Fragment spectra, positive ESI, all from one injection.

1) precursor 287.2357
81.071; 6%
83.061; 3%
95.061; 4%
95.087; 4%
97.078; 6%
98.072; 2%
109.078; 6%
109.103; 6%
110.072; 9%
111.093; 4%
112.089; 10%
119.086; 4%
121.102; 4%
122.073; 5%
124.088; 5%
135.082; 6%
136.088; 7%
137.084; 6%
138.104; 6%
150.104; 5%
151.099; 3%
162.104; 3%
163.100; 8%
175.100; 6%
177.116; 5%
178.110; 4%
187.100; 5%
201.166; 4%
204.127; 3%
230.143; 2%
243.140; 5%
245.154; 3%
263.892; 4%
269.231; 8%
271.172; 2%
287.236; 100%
Ion formula C20H31O+; adduct and structure open. A better scan would help confirm this. RT = 590 s

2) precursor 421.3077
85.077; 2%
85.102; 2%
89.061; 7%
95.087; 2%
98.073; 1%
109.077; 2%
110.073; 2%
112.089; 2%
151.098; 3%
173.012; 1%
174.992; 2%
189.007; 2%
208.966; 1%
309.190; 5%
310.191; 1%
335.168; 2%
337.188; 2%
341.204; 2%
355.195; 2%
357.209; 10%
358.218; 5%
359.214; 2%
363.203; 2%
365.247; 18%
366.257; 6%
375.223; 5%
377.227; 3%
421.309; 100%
Mass differences fit C4H8 to 365.247. Fragments with one fitting formula: 109.077 C6H9N2+, 95.087 C7H11+, 85.102 C6H13+, 85.077 C4H9N2+. RT = 590 s

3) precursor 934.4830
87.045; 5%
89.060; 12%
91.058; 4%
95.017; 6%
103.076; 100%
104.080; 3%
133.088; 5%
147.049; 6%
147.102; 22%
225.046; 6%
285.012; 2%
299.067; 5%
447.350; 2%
Fragments with one fitting formula: 103.076 C5H11O2+, 89.060 C4H9O2+. RT = 591 s

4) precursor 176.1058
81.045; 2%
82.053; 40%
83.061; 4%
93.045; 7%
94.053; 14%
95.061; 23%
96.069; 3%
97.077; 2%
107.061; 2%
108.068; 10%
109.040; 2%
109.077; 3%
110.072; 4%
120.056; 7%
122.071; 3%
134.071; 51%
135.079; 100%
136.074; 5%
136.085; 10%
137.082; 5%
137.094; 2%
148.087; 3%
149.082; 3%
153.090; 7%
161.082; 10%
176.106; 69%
Fragments with one fitting formula: 134.071 C7H8N3+, 120.056 C6H6N3+. RT = 591 s

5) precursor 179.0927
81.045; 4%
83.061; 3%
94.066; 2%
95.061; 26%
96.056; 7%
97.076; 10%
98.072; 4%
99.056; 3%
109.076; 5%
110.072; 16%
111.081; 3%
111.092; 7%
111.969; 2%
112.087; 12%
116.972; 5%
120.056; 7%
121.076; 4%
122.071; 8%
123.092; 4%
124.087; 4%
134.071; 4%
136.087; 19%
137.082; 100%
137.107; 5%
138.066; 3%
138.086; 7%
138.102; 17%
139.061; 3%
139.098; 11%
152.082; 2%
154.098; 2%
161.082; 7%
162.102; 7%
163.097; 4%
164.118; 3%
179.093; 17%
Ion C8H11N4O+, likely [M+H]+ of C8H10N4O; structure open. RT = 594 s.
Assigned peaks: m/z 95.061 C5H7N2+ (C3H4N2O lost); m/z 96.056 C4H6N3+ (C4H5NO lost); m/z 97.076 C5H9N2+ (C3H2N2O lost); m/z 109.076 C6H9N2+ (C2H2N2O lost); m/z 110.072 C5H8N3+ (C3H3NO lost); m/z 111.092 C6H11N2+ (C2N2O lost); m/z 112.087 C5H10N3+ (C3HNO lost); m/z 120.056 C6H6N3+ (C2H5NO lost); m/z 121.076 C7H9N2+ (CH2N2O lost); m/z 122.071 C6H8N3+ (C2H3NO lost); m/z 123.092 C7H11N2+ (CN2O lost); m/z 136.087 C7H10N3+ (HNCO lost); m/z 137.082 C6H9N4+ (C2H2O lost); m/z 161.082 C8H9N4+ (H2O lost); m/z 179.093 precursor

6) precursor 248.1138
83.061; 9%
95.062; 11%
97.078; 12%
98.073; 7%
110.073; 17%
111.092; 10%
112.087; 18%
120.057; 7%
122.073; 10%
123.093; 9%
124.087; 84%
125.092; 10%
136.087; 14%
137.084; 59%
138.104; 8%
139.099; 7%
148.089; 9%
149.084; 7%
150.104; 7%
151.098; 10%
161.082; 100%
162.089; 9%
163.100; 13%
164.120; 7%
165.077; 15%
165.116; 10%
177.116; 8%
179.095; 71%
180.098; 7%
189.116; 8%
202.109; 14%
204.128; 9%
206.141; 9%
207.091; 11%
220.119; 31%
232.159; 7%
Ion formula probably C11H14N5O2+. RT = 595 s.
Assigned peaks: m/z 83.061 C4H7N2+ (C7H7N3O2 lost); m/z 111.092 C6H11N2+ (C5H3N3O2 lost); m/z 112.087 C5H10N3+ (C6H4N2O2 lost); m/z 123.093 C7H11N2+ (C4H3N3O2 lost); m/z 124.087 C6H10N3+ (C5H4N2O2 lost); m/z 136.087 C7H10N3+ (C4H4N2O2 lost); m/z 137.084 C8H11NO+•; m/z 151.098 C7H11N4+ (C4H3NO2 lost); m/z 161.082 C8H9N4+ (C3H5NO2 lost); m/z 165.077 C7H9N4O+ (C4H5NO lost); m/z 202.109 C10H12N5+ (CH2O2 lost); m/z 220.119 C10H14N5O+ (CO lost)

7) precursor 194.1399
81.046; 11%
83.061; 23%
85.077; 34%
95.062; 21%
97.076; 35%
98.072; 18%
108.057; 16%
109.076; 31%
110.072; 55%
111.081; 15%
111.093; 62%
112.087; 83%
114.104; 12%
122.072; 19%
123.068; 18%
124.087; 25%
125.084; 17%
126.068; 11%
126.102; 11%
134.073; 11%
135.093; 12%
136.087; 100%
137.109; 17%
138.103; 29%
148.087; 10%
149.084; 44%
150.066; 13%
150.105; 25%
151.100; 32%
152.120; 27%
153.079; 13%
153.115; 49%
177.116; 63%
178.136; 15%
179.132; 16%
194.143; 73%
Fragments with one fitting formula: 148.087 C8H10N3+, 138.103 C7H12N3+, 136.087 C7H10N3+, 126.102 C6H12N3+, 124.087 C6H10N3+, 122.072 C6H8N3+, 112.087 C5H10N3+, 110.072 C5H8N3+, 109.076 C6H9N2+, 97.076 C5H9N2+, 85.077 C4H9N2+, 83.061 C4H7N2+. Possible markers: 110.072 (histidine immonium). RT = 596 s

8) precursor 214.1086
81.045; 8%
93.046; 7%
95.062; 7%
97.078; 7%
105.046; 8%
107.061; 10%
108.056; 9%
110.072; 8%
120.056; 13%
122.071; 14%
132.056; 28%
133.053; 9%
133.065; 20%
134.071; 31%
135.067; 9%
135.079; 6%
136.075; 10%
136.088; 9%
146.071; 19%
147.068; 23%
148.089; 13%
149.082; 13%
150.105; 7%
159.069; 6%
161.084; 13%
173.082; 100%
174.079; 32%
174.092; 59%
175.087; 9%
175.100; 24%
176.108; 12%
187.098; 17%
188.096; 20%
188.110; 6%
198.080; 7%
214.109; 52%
Ion formula C11H12N5+; adduct and structure open. A better scan would help confirm this. RT = 598 s.
Assigned peaks: m/z 81.045 C4H5N2+ (C7H7N3 lost); m/z 107.061 C6H7N2+ (C5H5N3 lost); m/z 108.056 C5H6N3+ (C6H6N2 lost); m/z 110.072 C5H8N3+ (C6H4N2 lost); m/z 120.056 C6H6N3+ (C5H6N2 lost); m/z 122.071 C6H8N3+ (C5H4N2 lost); m/z 132.056 C7H6N3+ (C4H6N2 lost); m/z 134.071 C7H8N3+ (C4H4N2 lost); m/z 135.067 C6H7N4+ (C5H5N lost); m/z 146.071 C8H8N3+ (C3H4N2 lost); m/z 149.082 C7H9N4+ (C4H3N lost); m/z 173.082 C9H9N4+ (C2H3N lost); m/z 174.079 C8H8N5+ (C3H4 lost); m/z 187.098 C10H11N4+ (HCN lost); m/z 214.109 precursor

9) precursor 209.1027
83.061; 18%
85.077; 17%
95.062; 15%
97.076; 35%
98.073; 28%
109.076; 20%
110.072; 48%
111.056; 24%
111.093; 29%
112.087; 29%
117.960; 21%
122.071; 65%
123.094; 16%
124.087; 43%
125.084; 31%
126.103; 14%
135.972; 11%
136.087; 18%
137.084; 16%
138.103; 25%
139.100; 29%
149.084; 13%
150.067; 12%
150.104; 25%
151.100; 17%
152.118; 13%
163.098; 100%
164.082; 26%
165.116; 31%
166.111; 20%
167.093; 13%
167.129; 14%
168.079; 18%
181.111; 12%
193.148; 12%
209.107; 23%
Ion formula probably C9H13N4O2+. RT = 602 s.
Assigned peaks: m/z 83.061 C4H7N2+ (C5H6N2O2 lost); m/z 85.077 C4H9N2+ (C5H4N2O2 lost); m/z 97.076 C5H9N2+ (C4H4N2O2 lost); m/z 109.076 C6H9N2+ (C3H4N2O2 lost); m/z 110.072 C5H8N3+ (C4H5NO2 lost); m/z 111.056 C5H7N2O+ (C4H6N2O lost); m/z 112.087 C5H10N3+ (C4H3NO2 lost); m/z 122.071 C6H8N3+ (C3H5NO2 lost); m/z 124.087 C6H10N3+ (C3H3NO2 lost); m/z 126.103 C6H12N3+ (C3HNO2 lost); m/z 136.087 C7H10N3+ (C2H3NO2 lost); m/z 137.084 C8H11NO+•; m/z 138.103 C7H12N3+ (C2HNO2 lost); m/z 150.067 C7H8N3O+ (C2H5NO lost); m/z 163.098 C8H11N4+ (CH2O2 lost); m/z 164.082 C8H10N3O+ (CH3NO lost); m/z 167.093 C7H11N4O+ (C2H2O lost)

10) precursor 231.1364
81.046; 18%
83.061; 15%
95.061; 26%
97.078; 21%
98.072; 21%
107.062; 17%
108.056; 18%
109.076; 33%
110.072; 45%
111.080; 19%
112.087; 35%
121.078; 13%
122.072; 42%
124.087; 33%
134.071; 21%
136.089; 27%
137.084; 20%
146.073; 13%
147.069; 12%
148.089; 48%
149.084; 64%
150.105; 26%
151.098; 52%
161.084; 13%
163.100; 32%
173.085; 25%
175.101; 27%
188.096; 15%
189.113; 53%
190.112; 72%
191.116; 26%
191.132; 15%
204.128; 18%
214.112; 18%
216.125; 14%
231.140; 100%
Fragments with one fitting formula: 134.071 C7H8N3+, 124.087 C6H10N3+, 122.072 C6H8N3+, 110.072 C5H8N3+, 109.076 C6H9N2+, 108.056 C5H6N3+, 95.061 C5H7N2+, 83.061 C4H7N2+. Possible markers: 110.072 (histidine immonium). RT = 602 s

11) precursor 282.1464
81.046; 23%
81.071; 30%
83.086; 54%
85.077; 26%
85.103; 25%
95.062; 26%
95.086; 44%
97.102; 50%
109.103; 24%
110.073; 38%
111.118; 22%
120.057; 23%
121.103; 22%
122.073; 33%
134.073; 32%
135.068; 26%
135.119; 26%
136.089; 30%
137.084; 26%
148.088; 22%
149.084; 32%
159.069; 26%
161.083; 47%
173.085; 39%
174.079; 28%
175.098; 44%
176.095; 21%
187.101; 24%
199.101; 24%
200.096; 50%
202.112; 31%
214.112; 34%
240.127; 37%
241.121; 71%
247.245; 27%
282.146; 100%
Tentative formulas, best first: C11H25NO5P+, score 0.40. Mass differences fit C6H10O4 to 136.089. Fragments with one fitting formula: 97.102 C7H13+, 95.086 C7H11+, 83.086 C6H11+. RT = 604 s

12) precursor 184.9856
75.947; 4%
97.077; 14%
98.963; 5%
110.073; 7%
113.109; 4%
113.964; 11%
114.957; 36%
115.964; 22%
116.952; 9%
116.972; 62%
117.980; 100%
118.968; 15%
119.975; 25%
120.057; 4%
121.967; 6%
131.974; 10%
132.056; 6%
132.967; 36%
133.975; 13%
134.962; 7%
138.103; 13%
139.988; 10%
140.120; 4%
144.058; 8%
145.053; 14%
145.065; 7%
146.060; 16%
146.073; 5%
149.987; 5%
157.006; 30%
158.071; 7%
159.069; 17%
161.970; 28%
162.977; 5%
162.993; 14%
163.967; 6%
Reads as inorganic or metal-containing ion. RT = 607 s

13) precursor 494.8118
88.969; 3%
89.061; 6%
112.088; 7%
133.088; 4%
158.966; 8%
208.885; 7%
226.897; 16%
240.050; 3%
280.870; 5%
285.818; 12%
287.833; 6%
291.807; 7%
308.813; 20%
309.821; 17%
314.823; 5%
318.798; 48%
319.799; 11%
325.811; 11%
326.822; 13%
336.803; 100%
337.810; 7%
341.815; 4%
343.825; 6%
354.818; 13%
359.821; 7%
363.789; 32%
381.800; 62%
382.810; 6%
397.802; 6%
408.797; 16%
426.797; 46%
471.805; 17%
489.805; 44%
Reads as inorganic or metal-containing ion. RT = 607 s

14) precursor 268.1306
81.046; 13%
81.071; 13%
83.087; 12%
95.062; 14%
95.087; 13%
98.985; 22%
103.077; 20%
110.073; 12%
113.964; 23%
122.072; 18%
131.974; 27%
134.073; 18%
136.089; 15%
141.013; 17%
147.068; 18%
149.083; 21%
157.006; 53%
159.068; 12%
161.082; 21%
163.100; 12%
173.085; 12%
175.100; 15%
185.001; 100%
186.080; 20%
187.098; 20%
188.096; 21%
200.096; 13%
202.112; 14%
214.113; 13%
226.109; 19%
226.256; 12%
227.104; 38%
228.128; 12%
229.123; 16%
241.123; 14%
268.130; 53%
Likely calcium adduct ion: CaC9H23N3O2Na+. RT = 612 s

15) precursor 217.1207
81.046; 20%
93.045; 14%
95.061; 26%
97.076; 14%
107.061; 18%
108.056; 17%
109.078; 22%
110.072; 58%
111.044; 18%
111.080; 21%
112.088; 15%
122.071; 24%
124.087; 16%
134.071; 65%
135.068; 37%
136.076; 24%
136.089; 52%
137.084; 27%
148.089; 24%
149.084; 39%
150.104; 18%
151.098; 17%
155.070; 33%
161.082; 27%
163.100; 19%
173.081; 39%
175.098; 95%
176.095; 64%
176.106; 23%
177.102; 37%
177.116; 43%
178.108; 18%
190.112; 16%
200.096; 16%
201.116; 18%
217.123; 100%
Mass differences fit NH3 to 200.096, HCN to 190.112. Fragments with one fitting formula: 134.071 C7H8N3+, 124.087 C6H10N3+, 122.071 C6H8N3+, 110.072 C5H8N3+, 97.076 C5H9N2+, 95.061 C5H7N2+. Possible markers: 110.072 (histidine immonium). RT = 613 s

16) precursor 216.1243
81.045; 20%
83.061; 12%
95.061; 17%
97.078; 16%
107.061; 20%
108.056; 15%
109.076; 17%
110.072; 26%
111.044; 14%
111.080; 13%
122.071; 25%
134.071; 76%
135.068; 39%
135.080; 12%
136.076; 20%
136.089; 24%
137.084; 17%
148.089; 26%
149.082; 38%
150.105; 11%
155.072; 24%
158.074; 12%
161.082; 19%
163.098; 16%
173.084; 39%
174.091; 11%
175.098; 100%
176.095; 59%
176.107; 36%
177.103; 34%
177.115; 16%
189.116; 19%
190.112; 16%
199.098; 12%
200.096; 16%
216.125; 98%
Ion formula probably C11H14N5+. This ion alone may not settle the call. RT = 614 s.
Assigned peaks: m/z 81.045 C4H5N2+ (C7H9N3 lost); m/z 83.061 C4H7N2+ (C7H7N3 lost); m/z 95.061 C5H7N2+ (C6H7N3 lost); m/z 107.061 C6H7N2+ (C5H7N3 lost); m/z 108.056 C5H6N3+ (C6H8N2 lost); m/z 109.076 C6H9N2+ (C5H5N3 lost); m/z 110.072 C5H8N3+ (C6H6N2 lost); m/z 122.071 C6H8N3+ (C5H6N2 lost); m/z 134.071 C7H8N3+ (C4H6N2 lost); m/z 135.080 C7H9N3+•; m/z 149.082 C7H9N4+ (C4H5N lost); m/z 161.082 C8H9N4+ (C3H5N lost); m/z 163.098 C8H11N4+ (C3H3N lost); m/z 174.091 C9H10N4+•; m/z 175.098 C9H11N4+ (C2H3N lost); m/z 199.098 C11H11N4+ (NH3 lost); m/z 216.125 precursor

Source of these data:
Sample origin: Homo sapiens
MS platform: Q Exactive
Preparation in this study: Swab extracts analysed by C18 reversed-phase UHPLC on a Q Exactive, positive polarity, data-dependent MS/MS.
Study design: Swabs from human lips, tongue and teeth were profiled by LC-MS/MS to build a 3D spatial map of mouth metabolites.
Method: C18 RP-UHPLC, Q Exactive, positive mode
Material: mouth swab
Title: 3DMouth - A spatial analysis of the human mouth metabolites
Tags: Human, Swab, Mouth, Teeth
